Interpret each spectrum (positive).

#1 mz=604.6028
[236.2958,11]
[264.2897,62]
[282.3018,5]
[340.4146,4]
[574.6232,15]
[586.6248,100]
Likely inorganic or metal-containing ion. Elutes at 24.5 min.

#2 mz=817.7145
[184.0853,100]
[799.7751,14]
A weak lead: SM 42:0;O2, C47H97N2O6P, [M+H]+. A better scan would help confirm this. Elutes at 24.5 min.

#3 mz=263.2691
[104.9924,5]
[132.1384,100] C7H18NO+
Ion formula probably C14H35N2O2+. Elutes at 24.6 min.

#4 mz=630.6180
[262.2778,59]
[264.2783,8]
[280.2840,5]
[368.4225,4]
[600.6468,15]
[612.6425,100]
Ion formula probably C42H80NO2+. This ion alone may not settle the call. Much of the strong signal is not assigned to this ion. Elutes at 24.6 min.

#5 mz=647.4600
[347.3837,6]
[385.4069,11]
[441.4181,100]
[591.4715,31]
The ion is C42H64O3P+. A better scan would help confirm this. Elutes at 24.6 min.

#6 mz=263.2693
[104.9922,4]
[132.1384,100] C7H18NO+
Ion formula probably C14H35N2O2+. Elutes at 24.8 min.

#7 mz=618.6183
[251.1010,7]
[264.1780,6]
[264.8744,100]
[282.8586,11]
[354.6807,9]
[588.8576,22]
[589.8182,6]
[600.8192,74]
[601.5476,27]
Likely inorganic or metal-containing ion. Elutes at 24.9 min.

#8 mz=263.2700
[104.9923,3]
[132.1385,100] C7H18NO+
Ion formula probably C14H35N2O2+. Elutes at 24.9 min.

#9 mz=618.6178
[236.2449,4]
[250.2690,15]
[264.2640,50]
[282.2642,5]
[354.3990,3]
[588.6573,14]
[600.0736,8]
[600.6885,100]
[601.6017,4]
Ion formula probably C41H80NO2+. Much of the strong signal is not assigned to this ion. Elutes at 25.1 min.

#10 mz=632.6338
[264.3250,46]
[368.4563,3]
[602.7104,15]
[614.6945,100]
Ion formula probably C42H82NO2+. A better scan would help confirm this. Much of the strong signal is not assigned to this ion. Elutes at 25.2 min.

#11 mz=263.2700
[104.9923,5]
[132.1384,100] C7H18NO+
Ion formula probably C14H35N2O2+. Elutes at 25.2 min.

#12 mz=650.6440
[95.0854,2]
[264.2689,14] C18H34N+
[266.2846,3] C18H36N+
[282.2794,33] C18H36NO+
[284.2958,5] C18H38NO+
[300.2900,74] C18H38NO2+
[310.3115,10] C20H40NO+
[328.3216,20] C20H42NO2+
[368.3881,3]
[395.3890,7] C26H51O2+
[632.6361,16] C42H82NO2+ (loss of H2O)
[650.6462,100] C42H84NO3+ (precursor)
C42H84NO3+; most likely C42H85NO4 as [M+H-H2O]+. No structure assigned. Likely class: Sphingolipids. Elutes at 25.2 min.

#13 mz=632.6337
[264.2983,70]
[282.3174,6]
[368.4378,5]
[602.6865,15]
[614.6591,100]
Ion formula probably C42H82NO2+. A better scan would help confirm this. Much of the strong signal is not assigned to this ion. Elutes at 25.3 min.

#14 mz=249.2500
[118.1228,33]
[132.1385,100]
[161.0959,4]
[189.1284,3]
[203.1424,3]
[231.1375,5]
Not annotated. Elutes at 25.5 min.

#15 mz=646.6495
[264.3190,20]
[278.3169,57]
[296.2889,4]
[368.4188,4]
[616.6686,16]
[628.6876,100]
The ion is C43H84NO2+. A better scan would help confirm this. Much of the strong signal is not assigned to this ion. Elutes at 25.5 min.

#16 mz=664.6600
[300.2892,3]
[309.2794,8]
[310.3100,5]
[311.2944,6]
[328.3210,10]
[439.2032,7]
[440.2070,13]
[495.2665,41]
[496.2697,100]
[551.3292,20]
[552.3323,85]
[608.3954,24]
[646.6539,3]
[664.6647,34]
Ion formula probably C43H86NO3+. Much of the strong signal is not assigned to this ion. Elutes at 25.6 min.

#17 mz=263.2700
[104.9922,4]
[132.1385,100] C7H18NO+
Ion formula probably C14H35N2O2+. Elutes at 25.6 min.

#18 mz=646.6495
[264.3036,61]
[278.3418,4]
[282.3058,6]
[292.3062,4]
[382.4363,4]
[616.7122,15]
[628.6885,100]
The ion is C43H84NO2+. A better scan would help confirm this. Much of the strong signal is not assigned to this ion. Elutes at 25.7 min.

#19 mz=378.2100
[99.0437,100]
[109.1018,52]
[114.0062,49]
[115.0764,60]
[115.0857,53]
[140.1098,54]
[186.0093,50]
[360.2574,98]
Ion formula probably C17H32NO8+. A better scan would help confirm this. Elutes at 25.7 min.

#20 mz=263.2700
[104.9922,3]
[132.1384,100] C7H18NO+
Ion formula probably C14H35N2O2+. Elutes at 25.8 min.

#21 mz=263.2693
[132.1385,100] C7H18NO+
Ion formula probably C14H35N2O2+. Elutes at 25.9 min.

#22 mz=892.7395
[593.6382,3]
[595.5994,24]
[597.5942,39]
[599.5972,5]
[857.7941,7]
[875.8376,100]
Ion formula probably C57H98NO6+. Much of the strong signal is not assigned to this ion. Elutes at 26.0 min.

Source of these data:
Sample origin: Homo sapiens
Instrument: LTQ Velos ETD
Study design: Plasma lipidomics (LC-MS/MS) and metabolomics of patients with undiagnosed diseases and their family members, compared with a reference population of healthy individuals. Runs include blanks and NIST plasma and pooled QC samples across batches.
Material: blood plasma
Method: LC-MS/MS lipidomics, positive mode
Project: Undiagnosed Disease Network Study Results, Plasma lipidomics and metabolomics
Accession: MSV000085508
